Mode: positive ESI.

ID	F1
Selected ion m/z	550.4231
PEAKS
550.4258 16 <precursor>
548.6094 2
548.4268 2
534.5251 2
530.4321 2
471.3681 2
363.1719 6
308.1126 2
307.1055 2
298.3475 2
288.1979 5
286.1778 2
284.1658 3
282.2782 2
272.1921 2
271.1872 21
270.1842 100 <C18H24NO+>
268.1685 5 <C18H22NO+>
264.2680 9 <C18H34N+>
260.1601 7
258.1501 3
242.1515 2
185.0837 3
184.0735 2
160.0747 2
159.0671 2
153.0479 2
62.0617 2
Result: Ion formula probably C36H56NO3+. Retention time: 10.3 min.
Chance of each structure for C36H55NO3 [M+H]+: CCCCCC=CCC=CCCCCCCCC(=O)OCCCCCCCCCc1cc(=O)c2ccccc2[nH]1 (in silico) (0.11); none of these (0.89)

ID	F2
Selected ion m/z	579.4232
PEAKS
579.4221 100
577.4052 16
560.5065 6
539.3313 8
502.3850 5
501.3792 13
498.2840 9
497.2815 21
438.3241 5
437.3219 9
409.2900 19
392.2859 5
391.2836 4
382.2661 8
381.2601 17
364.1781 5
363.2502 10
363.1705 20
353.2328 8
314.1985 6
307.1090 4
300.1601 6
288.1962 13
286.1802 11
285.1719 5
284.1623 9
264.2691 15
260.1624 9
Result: Precursor loses C6H6 to 501.3792. Formula: undetermined. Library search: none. Retention time: 10.3 min.

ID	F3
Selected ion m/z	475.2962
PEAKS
473.2268 5
420.2404 6
419.2352 13 <C24H36O4P+>
387.3353 4
365.1856 5 <C20H30O4P+>
364.1780 20
363.1721 100 <C20H28O4P+>
356.9281 5
327.1874 3
319.1911 6
309.1122 5
308.1165 15 <C16H21O4P+•>
307.1089 67 <C16H20O4P+>
306.2449 6
297.9168 5
265.1124 4
252.0466 14
251.1116 4
251.0458 74 <C12H12O4P+>
234.0606 3
211.0920 7
193.1953 3
192.0971 3
160.1105 4
147.1134 5
123.0394 4
122.0810 4
69.0703 4
Result: Ion C28H44O4P+, likely [M+H]+ of C28H43O4P; structure open. Retention time: 10.2 min.
Chance of each structure for C28H43O4P [M+H]+: bis(2,4-ditert-butylphenyl) hydrogen phosphate, CC(C)(C)c1ccc(OP(=O)(O)Oc2ccc(C(C)(C)C)cc2C(C)(C)C)c(C(C)(C)C)c1 (0.30); bis(2,6-ditert-butylphenyl) hydrogen phosphate, CC(C)(C)c1cccc(C(C)(C)C)c1OP(=O)(O)Oc1c(C(C)(C)C)cccc1C(C)(C)C (0.07); CC(C)(C)CC(C)(C)c1ccc(OP(=O)(O)Oc2ccc(C(C)(C)CC(C)(C)C)cc2)cc1 (0.04); bis(3,5-ditert-butylphenyl) hydrogen phosphate, CC(C)(C)c1cc(OP(=O)(O)Oc2cc(C(C)(C)C)cc(C(C)(C)C)c2)cc(C(C)(C)C)c1 (0.03); none of these (0.56)

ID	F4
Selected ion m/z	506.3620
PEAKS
506.3622 100 <precursor>
504.4114 11
504.3668 8
489.3543 20
488.3503 68 <C33H46NO2+>
480.3668 6
479.3671 5
478.3667 11 <C32H48NO2+>
470.3410 15 <C33H44NO+>
445.3215 5
375.1695 5
278.1486 6
262.1218 5 <C18H16NO+>
247.2424 9 <C18H31+>
236.1068 8 <C16H14NO+>
226.1219 4 <C15H16NO+>
226.0873 4
210.0897 11 <C14H12NO+>
199.1019 4
198.0930 15
195.0988 7
163.1472 5 <C12H19+>
161.1359 5
160.0767 5
146.0584 5
131.0853 5 <C10H11+>
121.0982 7
107.0858 6 <C8H11+>
Result: Ion formula probably C33H48NO3+. Retention time: 10.0 min.

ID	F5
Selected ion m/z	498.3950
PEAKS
498.3964 3 <precursor>
496.4731 4
496.4172 4
452.4147 2
369.1902 2
355.3387 3
354.3387 11
340.3225 1
338.3421 1
324.3408 2
309.1007 2
298.2709 2
282.3146 3
268.2981 4
260.1642 10 <C16H22NO2+>
243.1567 10
242.1539 100 <C16H20NO+>
229.2006 2
228.1961 11 <C13H26NO2+>
221.1181 2
184.0757 1
172.0775 2
159.0683 7
154.1604 3
127.0746 1
121.1022 2
121.0604 2
86.0601 2
Result: Ion formula probably C32H52NO3+. Retention time: 10.5 min.

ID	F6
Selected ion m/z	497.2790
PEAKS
497.2783 10 <precursor>
495.4370 2
495.3647 1
442.2233 1
441.2189 2
313.2983 3
312.2915 5
272.1833 8
270.1848 2
262.1666 1
261.1660 2
260.1640 7 <C16H22NO2+>
254.1787 1
244.1619 2
243.1587 14
242.1537 100 <C16H20NO+>
241.1631 2
240.1605 6
240.1387 2
238.2577 2
232.1331 2
228.1971 3
224.1631 1
209.0773 1
200.1636 1
198.1485 2
198.0954 1
159.0667 5 <C8H7N4+>
Result: Tentatively Cc1c(C)c(S(=O)(=O)NC(N)=NCCCC(N)C(=O)OC(C)(C)C)c(C)c2c1OC(C)(C)CC2 (C24H40N4O5S, [M+H]+). This scan alone may not settle the call. Retention time: 10.2 min.
Chance of each structure for C24H40N4O5S [M+H]+: Cc1c(C)c(S(=O)(=O)NC(N)=NCCCC(N)C(=O)OC(C)(C)C)c(C)c2c1OC(C)(C)CC2 (0.62); none of these (0.38)

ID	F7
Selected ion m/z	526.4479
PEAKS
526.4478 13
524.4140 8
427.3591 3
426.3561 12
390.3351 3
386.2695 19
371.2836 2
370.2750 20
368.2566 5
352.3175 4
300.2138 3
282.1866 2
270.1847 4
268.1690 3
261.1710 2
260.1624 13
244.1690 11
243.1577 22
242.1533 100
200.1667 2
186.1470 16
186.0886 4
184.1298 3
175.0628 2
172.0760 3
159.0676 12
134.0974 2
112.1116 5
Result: Ranked ion formulas (unconfirmed): C31H60NO5+ (64% of fragment height). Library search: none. Retention time: 10.6 min.

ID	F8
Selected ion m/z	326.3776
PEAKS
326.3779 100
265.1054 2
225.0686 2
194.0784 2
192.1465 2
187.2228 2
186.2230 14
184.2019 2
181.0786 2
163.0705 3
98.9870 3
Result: Composition C22H48N+; not identified further. Retention time: 10.5 min.

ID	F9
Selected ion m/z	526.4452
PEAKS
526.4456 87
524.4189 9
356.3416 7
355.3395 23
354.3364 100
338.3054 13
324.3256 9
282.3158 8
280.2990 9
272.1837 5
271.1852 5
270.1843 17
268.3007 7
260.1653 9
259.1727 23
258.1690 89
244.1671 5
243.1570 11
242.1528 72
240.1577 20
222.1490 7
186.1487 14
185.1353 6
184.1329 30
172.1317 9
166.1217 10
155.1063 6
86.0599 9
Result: Ranked ion formulas (unconfirmed): C31H60NO5+ (86% of fragment height). Assuming C31H60NO5+: fragments: 354.3364 C22H44NO2+, 338.3054 C21H40NO2+, 324.3256 C21H42NO+, 282.3158 C19H40N+, 280.2990 C19H38N+, 272.1837 C14H26NO4+, 270.1843 C18H24NO+, 268.3007 C18H38N+, 260.1653 C16H22NO2+, 258.1690 C13H24NO4+, 242.1528 C16H20NO+, 240.1577 C13H22NO3+, 222.1490 C13H20NO2+, 186.1487 C10H20NO2+, 184.1329 C10H18NO2+, 172.1317 C9H18NO2+, 166.1217 C10H16NO+, 155.1063 C9H15O2+. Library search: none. Retention time: 10.2 min.

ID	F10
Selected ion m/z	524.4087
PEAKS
524.4102 15 <precursor>
522.5958 12
522.4158 2
506.4298 1
505.4237 1
504.4181 2
478.4085 1
370.2696 1
369.3487 1
354.3370 3
286.1799 2
270.1841 8 <C18H24NO+>
268.1658 5
261.1704 1
260.1637 8 <C16H22NO2+>
258.1699 2
244.1722 1
243.1557 12
242.1523 100 <C16H20NO+>
240.1567 2
240.1393 2
186.0871 1
184.0729 1
172.1321 1
166.1213 1
159.0667 3
135.1221 1
85.1001 1
Result: Ion C34H54NO3+, likely [M+H]+ of C34H53NO3; structure open. This scan alone may not settle the call. Retention time: 10.3 min.

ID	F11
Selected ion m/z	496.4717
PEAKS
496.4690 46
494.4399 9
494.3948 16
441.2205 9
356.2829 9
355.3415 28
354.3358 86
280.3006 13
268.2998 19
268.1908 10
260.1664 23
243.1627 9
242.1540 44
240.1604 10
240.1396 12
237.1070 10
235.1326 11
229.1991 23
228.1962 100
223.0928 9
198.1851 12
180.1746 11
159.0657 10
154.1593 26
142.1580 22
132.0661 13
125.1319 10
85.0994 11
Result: Ranked ion formulas (unconfirmed): C31H62NO3+ (74% of fragment height). Assuming C31H62NO3+: main product ions: 354.3358 C22H44NO2+, 280.3006 C19H38N+, 268.2998 C18H38N+, 228.1962 C13H26NO2+, 198.1851 C12H24NO+, 180.1746 C12H22N+, 154.1593 C10H20N+, 142.1580 C9H20N+, 132.0661 C5H10NO3+, 125.1319 C9H17+. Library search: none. Retention time: 10.4 min.

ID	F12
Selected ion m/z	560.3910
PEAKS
560.3910 100 <precursor>
530.3822 6 <C32H52NO5+>
519.2589 13
516.3727 4
501.3804 7 <C31H51NO4+•>
500.3714 20 <C31H50NO4+>
498.3468 5
449.2740 4
448.2680 8 <C25H38NO6+>
389.2499 7
388.2461 12 <C23H34NO4+>
322.2072 4
321.2038 5 <C19H29O4+>
305.1728 5 <C18H25O4+>
303.1550 7
284.1638 4 <C18H22NO2+>
268.1702 6 <C18H22NO+>
264.2697 3
260.1624 37 <C16H22NO2+>
258.1458 4
257.1403 4 <C16H19NO2+•>
254.1326 3
236.1258 13
218.1157 5 <C13H16NO2+>
197.0822 3
190.1225 4 <C12H16NO+>
175.0606 6 <C7H11O5+>
101.0322 4
Result: Ion formula probably C33H54NO6+. This scan alone may not settle the call. Retention time: 9.7 min.

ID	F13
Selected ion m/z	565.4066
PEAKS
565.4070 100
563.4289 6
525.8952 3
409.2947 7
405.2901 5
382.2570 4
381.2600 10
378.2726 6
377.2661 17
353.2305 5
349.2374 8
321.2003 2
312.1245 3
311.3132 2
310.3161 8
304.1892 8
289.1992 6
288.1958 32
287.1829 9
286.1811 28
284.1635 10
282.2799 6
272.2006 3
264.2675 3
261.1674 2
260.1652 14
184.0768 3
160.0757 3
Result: Formula: undetermined. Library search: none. Retention time: 10.3 min.

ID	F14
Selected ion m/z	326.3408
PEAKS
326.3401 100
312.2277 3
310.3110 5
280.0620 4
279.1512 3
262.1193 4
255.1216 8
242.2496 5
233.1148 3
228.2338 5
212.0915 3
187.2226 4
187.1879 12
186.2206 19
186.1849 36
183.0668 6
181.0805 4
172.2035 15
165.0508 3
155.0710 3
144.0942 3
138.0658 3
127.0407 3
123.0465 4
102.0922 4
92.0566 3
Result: Tentatively N-decylundecanamide, CCCCCCCCCCNC(=O)CCCCCCCCCC or a related isomer (C21H43NO, [M+H]+). Retention time: 10.0 min.

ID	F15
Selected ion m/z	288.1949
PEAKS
288.1942 100 <precursor>
272.0923 1
242.2431 1
203.0876 1
202.0898 2
190.0789 1
189.0709 3
188.1003 1
188.0732 4
187.0586 6
186.0573 4
176.0665 4
175.0625 27 <C10H9NO2+•>
175.0204 1
174.0536 1 <C10H8NO2+>
162.0528 1
147.0856 2
146.0640 1
142.0625 1
118.0617 1
Result: Composition C18H26NO2+; not identified further. Class: Quinolines and derivatives. This scan alone may not settle the call. Retention time: 10.1 min.

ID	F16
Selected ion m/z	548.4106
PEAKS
548.4040 2 <precursor>
546.4131 1
471.3641 1
323.1847 1
288.1897 3
286.1790 3
285.1639 2
284.1644 4
271.1901 1
270.1828 13 <C18H24NO+>
269.1721 18
268.1686 100 <C18H22NO+>
266.1531 3
260.1624 7 <C16H22NO2+>
253.1398 2
251.2023 1
242.1542 3
198.0891 2
197.0815 3
184.0759 3
183.0688 3
160.0759 1
74.0952 1
67.0559 1
Result: Ion formula probably C36H54NO3+. Retention time: 10.4 min.

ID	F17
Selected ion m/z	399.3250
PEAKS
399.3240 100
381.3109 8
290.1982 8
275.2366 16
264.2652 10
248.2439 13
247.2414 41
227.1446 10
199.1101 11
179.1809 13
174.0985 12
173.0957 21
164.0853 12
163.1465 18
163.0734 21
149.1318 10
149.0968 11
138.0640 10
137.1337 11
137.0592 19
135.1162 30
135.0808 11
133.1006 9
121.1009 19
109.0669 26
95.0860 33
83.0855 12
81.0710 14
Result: Composition C27H43O2+; not identified further. Retention time: 9.7 min.

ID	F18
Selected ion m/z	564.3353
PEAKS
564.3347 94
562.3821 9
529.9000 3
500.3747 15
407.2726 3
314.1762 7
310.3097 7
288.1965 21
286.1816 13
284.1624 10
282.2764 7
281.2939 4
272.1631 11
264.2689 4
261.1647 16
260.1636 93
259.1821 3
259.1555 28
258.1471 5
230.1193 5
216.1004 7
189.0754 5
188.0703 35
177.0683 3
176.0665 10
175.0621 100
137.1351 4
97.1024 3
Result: Ranked ion formulas (unconfirmed): C31H50NO6S+ (90% of fragment height). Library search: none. Retention time: 9.8 min.

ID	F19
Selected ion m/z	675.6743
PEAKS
339.3435 20
338.3399 100 <C22H44NO+>
322.3170 4
321.3132 21 <C22H41O+>
303.3045 9 <C22H39+>
286.1647 11
282.2720 3
276.1783 3
260.1679 3
259.1707 3
258.1689 21
198.1842 3
170.1529 4 <C10H20NO+>
153.1267 3
149.1325 4
142.1225 3
135.1153 4
132.0635 4
128.1071 3
121.0996 3
114.0899 3
113.0956 3
111.1173 9 <C8H15+>
109.0996 4
97.1022 8
95.0847 3
86.0605 3
71.0851 3
Result: Ion formula probably C44H87N2O2+. Retention time: 10.0 min.

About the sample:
Species: Pseudomonas aeruginosa
Acquired on: impact
Medium: Soothill artificial sputum medium
Time: 72 h
Setting: static 24-well plate, 37 C
Strain: PAO1
Porcine gastric mucin % w/v: 0.5
Data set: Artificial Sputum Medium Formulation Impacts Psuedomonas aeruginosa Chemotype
Keywords: artificial sputum medium, ASM, Biofilm
MassIVE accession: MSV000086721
